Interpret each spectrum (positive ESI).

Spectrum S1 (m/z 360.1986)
strong (>30%): 229.156 [C11H21N2O3+ loss of C5H9NOS]
medium (5-30%): 70.066 [C4H8N+] 104.055 [C4H10NS+] 181.092 183.148 [C10H19N2O+ loss of C6H11NO3S] 201.107 [C9H17N2OS+ loss of C7H13NO3] 217.134 [C13H17N2O+ loss of C3H13NO3S] 230.161
weak (<5%): 263.150
What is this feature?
Tentative composition C16H30N3O4S+. A better scan would help confirm this. Estimated probability 0.65. Elutes at 2.3 min.
Ranked candidates for C16H29N3O4S [M+H]+: Met-Pro-Ile, CCC(C)C(NC(=O)C1CCCN1C(=O)C(N)CCSC)C(=O)O, p=0.11; CSCCC(N)C(=O)N1CCC(C(=O)NC(C(=O)O)C(C)C)CC1, p=0.08; Met-Pro-Leu, CSCCC(N)C(=O)N1CCCC1C(=O)NC(CC(C)C)C(=O)O, p=0.06; other, p=0.75

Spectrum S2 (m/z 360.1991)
strong (>30%): 229.153 [C11H21N2O3+ loss of C5H9NOS]
medium (5-30%): 70.066 [C4H8N+] 134.948 153.099 175.083 181.100 183.084 [C10H15OS+ loss of C6H15N3O3] 199.072 [C8H11N2O4+ loss of C8H19NS] 209.041 213.060 217.136 [C10H21N2OS+ loss of C6H9NO3] 224.085 230.159 248.142 263.139 [C14H19N2O3+ loss of C2H11NOS] 275.760 293.917 304.138 312.191 [C15H26N3O4+ loss of CH4S]
weak (<5%): 101.073 168.120 254.163
Annotation?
Tentative composition C16H30N3O4S+. A better scan would help confirm this. Estimated probability 0.70. Elutes at 2.2 min.
Ranked candidates for C16H29N3O4S [M+H]+: Met-Pro-Ile, CCC(C)C(NC(=O)C1CCCN1C(=O)C(N)CCSC)C(=O)O, p=0.22; Met-Pro-Leu, CSCCC(N)C(=O)N1CCCC1C(=O)NC(CC(C)C)C(=O)O, p=0.09; CSCCC(N)C(=O)N1CCC(C(=O)NC(C(=O)O)C(C)C)CC1, p=0.03; other, p=0.66

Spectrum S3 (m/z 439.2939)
strong (>30%): 183.150 [C10H19N2O+] 211.146 229.155 [C11H21N2O3+] 326.208
medium (5-30%): 70.066 [C4H8N+] 84.082 [C5H10N+] 86.096 [C5H12N+] 116.074 129.097 196.093 [C5H14N3O5+] 197.125 [C5H17N4O4+] 213.120 [C5H17N4O5+] 243.122 [C12H19O5+ loss of C10H20N4] 244.132 [C10H18N3O4+ loss of C12H21NO] 247.099 270.084 279.200 [C11H27N4O4+ loss of C11H12O] 295.098 322.168 [C17H24NO5+ loss of C5H15N3] 327.213 [C18H31O5+ loss of C4H8N4] 345.658 370.097
Which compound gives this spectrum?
C22H39N4O5+; most likely C22H38N4O5 as [M+H]+. No structure assigned. Class: Polypeptides. A better scan would help confirm this. Estimated probability 0.93. Elutes at 2.2 min.
Ranked candidates for C22H38N4O5 [M+H]+: CCC(C)C(N)C(=O)N1CCCC1C(=O)NC(CC(C)C)C(=O)N1CCCC1C(=O)O (in silico), p=0.06; CC(C)CC(N)C(=O)N1CCCC1C(=O)NC(CC(C)C)C(=O)N1CCCC1C(=O)O (in silico), p=0.06; CCC(C)C(NC(=O)C1CCCN1C(=O)C(N)CC(C)C)C(=O)N1CCCC1C(=O)O (in silico), p=0.04; other, p=0.84

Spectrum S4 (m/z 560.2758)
strong (>30%): 169.099 [C13H13+] 245.116 [C15H17O3+]
medium (5-30%): 141.103 [C7H13N2O+] 170.103 217.136 [C13H17N2O+] 246.118 316.166 [C17H22N3O3+] 392.184
weak (<5%): 70.066 120.083 298.154 317.167 360.197 [C24H26NO2+]
Best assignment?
[M+H]+ of C27H37N5O8; probably CC(N)C(=O)N1CCCC1C(=O)NC(Cc1ccccc1)C(=O)N1CCCC1C(=O)NC(CCC(=O)O)C(=O)O or a near isomer. Estimated probability 0.75. Elutes at 2.3 min.
Ranked candidates for C27H37N5O8 [M+H]+: CC(N)C(=O)N1CCCC1C(=O)NC(Cc1ccccc1)C(=O)N1CCCC1C(=O)NC(CCC(=O)O)C(=O)O, p=0.75; other, p=0.25

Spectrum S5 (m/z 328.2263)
strong (>30%): 215.141 229.157
medium (5-30%): 70.070 72.081 [C4H10N+] 116.074 120.049 167.154 [C10H19N2+ loss of C6H11NO4] 169.131 183.147 185.081 [C9H13O4+ loss of C7H17N3] 185.165 [C10H21N2O+ loss of C6H9NO3] 190.031 191.045 208.105 213.122 [C10H17N2O3+ loss of C6H13NO] 216.138 [C14H18NO+ loss of C2H12N2O3] 224.992 230.156 [C15H20NO+ loss of CH10N2O3] 250.114 310.211 [C16H28N3O3+ loss of H2O] 322.160
weak (<5%): 98.059 [C5H8NO+]
Best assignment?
Tentative composition C16H30N3O4+. A better scan would help confirm this. Estimated probability 0.78. Elutes at 2.2 min.
Ranked candidates for C16H29N3O4 [M+H]+: CCC(C)C(NC(=O)C1CCCN1C(=O)C(N)C(C)C)C(=O)O, p=0.14; Diprotin B, CC(C)CC(NC(=O)C1CCCN1C(=O)C(N)C(C)C)C(=O)O, p=0.14; Ile-Pro-Val, CCC(C)C(N)C(=O)N1CCCC1C(=O)NC(C(=O)O)C(C)C, p=0.05; other, p=0.67

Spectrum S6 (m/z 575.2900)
strong (>30%): 217.133 [C13H17N2O+] 226.114 [C5H16N5O5+] 245.127 331.161 [C13H23N4O6+] 428.214 429.219
medium (5-30%): 115.092 120.081 [C8H10N+] 126.053 199.072 211.139 [C6H19N4O4+] 213.117 [C5H17N4O5+] 229.153 [C11H21N2O3+] 230.117 [C14H16NO2+] 234.110 244.132 246.131 314.131 315.144 332.164 442.233 447.257
Identity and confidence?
[M+H]+ of C27H38N6O8; a weak lead is NC(=O)CCC(NC(=O)C1CCCN1C(=O)C1CCCN1C(=O)C(N)Cc1ccccc1)C(=O)NC(CO)C(=O)O or something close to it. A better scan would help confirm this. Estimated probability 0.57. Elutes at 2.2 min.
Ranked candidates for C27H38N6O8 [M+H]+: NC(=O)CCC(NC(=O)C1CCCN1C(=O)C1CCCN1C(=O)C(N)Cc1ccccc1)C(=O)NC(CO)C(=O)O, p=0.57; other, p=0.43

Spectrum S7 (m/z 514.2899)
strong (>30%): 197.128 [C10H17N2O2+] 229.155 [C11H21N2O3+] 284.125 [C12H18N3O5+] 415.215 [C18H31N4O7+ loss of C5H9NO]
medium (5-30%): 127.086 [C6H11N2O+] 155.083 [C7H11N2O2+] 169.134 [C9H17N2O+] 183.152 187.072 [C7H11N2O4+] 198.137 211.138 [C6H19N4O4+] 243.134 [C11H19N2O4+] 254.146 [C7H20N5O5+] 261.144 [C11H21N2O5+] 302.134 318.166 [C13H24N3O6+ loss of C10H16N2O2] 351.214 369.209 383.192 397.202 416.225 514.293 [C23H40N5O8+ precursor]
Annotation?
C23H40N5O8+; most likely C23H39N5O8 as [M+H]+. No structure assigned. A better scan would help confirm this. Estimated probability 0.90. Elutes at 2.2 min.

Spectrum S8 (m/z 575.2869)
strong (>30%): 217.133 [C13H17N2O+] 226.121 [C15H16NO+] 245.127
medium (5-30%): 183.148 199.101 211.148 [C16H19+] 218.136 223.149 227.167 229.158 [C16H21O+] 246.134 251.143 280.138 300.068 [C19H10NO3+] 314.171 [C14H24N3O5+] 323.168 331.156 410.209 [C23H28N3O4+ loss of C4H11N3O4] 423.154 [C18H23N4O8+ loss of C9H16N2] 428.209 429.213 558.262 [C27H36N5O8+ loss of NH3]
Which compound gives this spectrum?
[M+H]+ of C27H38N6O8; a weak lead is NC(=O)CCC(NC(=O)C1CCCN1C(=O)C1CCCN1C(=O)C(N)Cc1ccccc1)C(=O)NC(CO)C(=O)O or something close to it. Class: Polypeptides. A better scan would help confirm this. Estimated probability 0.68. Elutes at 2.3 min.
Ranked candidates for C27H38N6O8 [M+H]+: NC(=O)CCC(NC(=O)C1CCCN1C(=O)C1CCCN1C(=O)C(N)Cc1ccccc1)C(=O)NC(CO)C(=O)O, p=0.68; other, p=0.32

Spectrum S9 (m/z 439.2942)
strong (>30%): 183.151 [C10H19N2O+] 211.145 [C11H19N2O2+] 213.122 [C10H17N2O3+] 229.156 [C11H21N2O3+] 326.209
medium (5-30%): 70.066 [C4H8N+] 86.096 [C5H12N+] 98.062 [C5H8NO+] 116.071 [C5H10NO2+] 184.156 185.116 187.081 [C6H11N4O3+] 197.167 [C11H21N2O+] 200.143 [C14H18N+] 212.148 217.117 [C9H17N2O4+] 230.157 324.225 [C17H30N3O3+ loss of C5H9NO2] 327.218 328.207 337.122 437.240
Annotation?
C22H39N4O5+; most likely C22H38N4O5 as [M+H]+. No structure assigned. Class: Polypeptides. A better scan would help confirm this. Estimated probability 0.93. Elutes at 2.3 min.
Ranked candidates for C22H38N4O5 [M+H]+: CCC(C)C(N)C(=O)N1CCCC1C(=O)NC(CC(C)C)C(=O)N1CCCC1C(=O)O (in silico), p=0.06; CC(C)CC(N)C(=O)N1CCCC1C(=O)NC(CC(C)C)C(=O)N1CCCC1C(=O)O (in silico), p=0.06; CCC(C)C(NC(=O)C1CCCN1C(=O)C(N)CC(C)C)C(=O)N1CCCC1C(=O)O (in silico), p=0.04; other, p=0.84

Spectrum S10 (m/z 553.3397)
strong (>30%): 244.132
medium (5-30%): 147.078 [C5H11N2O3+] 183.151 [C10H19N2O+] 211.146 245.133
weak (<5%): 227.104 310.213
What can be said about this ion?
[M+H]+ of C26H44N6O7; a weak lead is CC(C)CC(N)C(=O)N1CCCC1C(=O)NC(C(=O)N1CCCC1C(=O)NC(CCC(N)=O)C(=O)O)C(C)C or something close to it. Estimated probability 0.54. Elutes at 2.2 min.
Ranked candidates for C26H44N6O7 [M+H]+: CC(C)CC(N)C(=O)N1CCCC1C(=O)NC(C(=O)N1CCCC1C(=O)NC(CCC(N)=O)C(=O)O)C(C)C, p=0.54; CCC(C)C(N)C(=O)N1CCCC1C(=O)NC(C(=O)N1CCCC1C(=O)NC(CCC(N)=O)C(=O)O)C(C)C (in silico), p=0.07; other, p=0.39

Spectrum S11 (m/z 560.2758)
strong (>30%): 169.098 [C8H13N2O2+] 245.116 [C15H17O3+]
medium (5-30%): 141.104 [C7H13N2O+] 217.132 246.118 316.168 392.180
weak (<5%): 120.085 288.165 298.156
What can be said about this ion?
[M+H]+ of C27H37N5O8; probably CC(N)C(=O)N1CCCC1C(=O)NC(Cc1ccccc1)C(=O)N1CCCC1C(=O)NC(CCC(=O)O)C(=O)O or a near isomer. Class: Polypeptides. Estimated probability 0.78. Elutes at 2.3 min.
Ranked candidates for C27H37N5O8 [M+H]+: CC(N)C(=O)N1CCCC1C(=O)NC(Cc1ccccc1)C(=O)N1CCCC1C(=O)NC(CCC(=O)O)C(=O)O, p=0.78; other, p=0.22

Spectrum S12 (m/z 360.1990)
strong (>30%): 229.156 [C11H21N2O3+ loss of C5H9NOS]
medium (5-30%): 70.067 [C4H8N+] 104.058 181.096 [C9H13N2O2+ loss of C7H17NO2S] 183.152 213.123 [C10H17N2O3+ loss of C6H13NOS] 217.132 [C13H17N2O+ loss of C3H13NO3S] 230.157 247.125 [C14H19N2S+ loss of C2H11NO4] 256.107
weak (<5%): 68.053 86.096 [C5H12N+] 98.059 [C5H8NO+] 116.070 [C5H10NO2+] 127.084 130.076 204.030 [C7H10NO4S+ loss of C9H20N2] 229.034 234.118 [C10H20NO3S+ loss of C6H10N2O] 239.118 269.148 [C13H21N2O4+ loss of C3H9NS] 310.112
Identity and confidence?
Tentative composition C16H30N3O4S+. A better scan would help confirm this. Estimated probability 0.64. Elutes at 2.4 min.
Ranked candidates for C16H29N3O4S [M+H]+: Met-Pro-Ile, CCC(C)C(NC(=O)C1CCCN1C(=O)C(N)CCSC)C(=O)O, p=0.21; Met-Pro-Leu, CSCCC(N)C(=O)N1CCCC1C(=O)NC(CC(C)C)C(=O)O, p=0.05; CSCCC(N)C(=O)N1CCC(C(=O)NC(C(=O)O)C(C)C)CC1, p=0.03; other, p=0.71

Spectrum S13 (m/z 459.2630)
strong (>30%): 70.067 169.132 [C9H17N2O+] 197.125 [C5H17N4O4+] 229.157 263.137 264.142 360.197
medium (5-30%): 74.064 101.074 127.048 132.105 183.148 [C10H19N2O+] 195.111 198.124 [C9H16N3O2+] 205.104 211.148 [C16H19+] 217.127 [C8H17N4O3+] 242.152 312.145 340.187 357.210 361.196
Identity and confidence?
Tentative composition C24H35N4O5+. A better scan would help confirm this. Estimated probability 0.69. Elutes at 2.4 min.
Ranked candidates for C24H34N4O5 [M+H]+: CC(C)C(N)C(=O)N1CCCC1C(=O)N1CCCC1C(=O)NC(Cc1ccccc1)C(=O)O (in silico), p=0.05; CC(C)C(NC(=O)C1CCCN1)C(=O)N1CCCC1C(=O)NC(Cc1ccccc1)C(=O)O (in silico), p=0.03; CC(C)C(N)C(=O)N1CCCC1C(=O)NC(Cc1ccccc1)C(=O)N1CCCC1C(=O)O (in silico), p=0.03; other, p=0.89

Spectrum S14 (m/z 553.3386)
strong (>30%): 244.131
medium (5-30%): 147.077 [C5H11N2O3+] 183.149 [C10H19N2O+] 211.144 [C11H19N2O2+] 245.132 310.213 [C16H28N3O3+]
weak (<5%): 70.068 212.145 227.105
What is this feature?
[M+H]+ of C26H44N6O7; a weak lead is CC(C)CC(N)C(=O)N1CCCC1C(=O)NC(C(=O)N1CCCC1C(=O)NC(CCC(N)=O)C(=O)O)C(C)C or something close to it. Estimated probability 0.54. Elutes at 2.2 min.
Ranked candidates for C26H44N6O7 [M+H]+: CC(C)CC(N)C(=O)N1CCCC1C(=O)NC(C(=O)N1CCCC1C(=O)NC(CCC(N)=O)C(=O)O)C(C)C, p=0.54; CCC(C)C(N)C(=O)N1CCCC1C(=O)NC(C(=O)N1CCCC1C(=O)NC(CCC(N)=O)C(=O)O)C(C)C (in silico), p=0.07; other, p=0.39

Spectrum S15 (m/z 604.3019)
strong (>30%): 169.133 [C9H17N2O+] 197.130 [C10H17N2O2+] 227.103 [C10H15N2O4+] 233.128 [C13H17N2O2+] 244.126 [C5H18N5O6+] 261.124 326.171 360.195 489.230 [C24H33N4O7+ loss of C5H9NO2]
medium (5-30%): 70.068 136.073 170.137 183.150 [C10H19N2O+] 187.107 [C8H15N2O3+] 198.125 [C9H16N3O2+] 201.125 265.110 327.179 344.179 441.236 462.238 490.231
What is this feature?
[M+H]+ of C29H41N5O9; a weak lead is beta-casochemotide-1, CC(C)C(NC(=O)C1CCCN1C(=O)C(N)Cc1ccc(O)cc1)C(=O)NC(CCC(=O)O)C(=O)N1CCCC1C(=O)O or something close to it. Class: Polypeptides. Estimated probability 0.68. Elutes at 2.3 min.
Ranked candidates for C29H41N5O9 [M+H]+: beta-casochemotide-1, CC(C)C(NC(=O)C1CCCN1C(=O)C(N)Cc1ccc(O)cc1)C(=O)NC(CCC(=O)O)C(=O)N1CCCC1C(=O)O, p=0.68; other, p=0.32

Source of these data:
Sample origin: Pseudomonas aeruginosa
Acquired on: microTOF LC
Strain: PA14
Extract: ethyl acetate/methanol
Genotype: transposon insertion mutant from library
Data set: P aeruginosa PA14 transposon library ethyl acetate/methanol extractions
Keywords: proteomics
Repository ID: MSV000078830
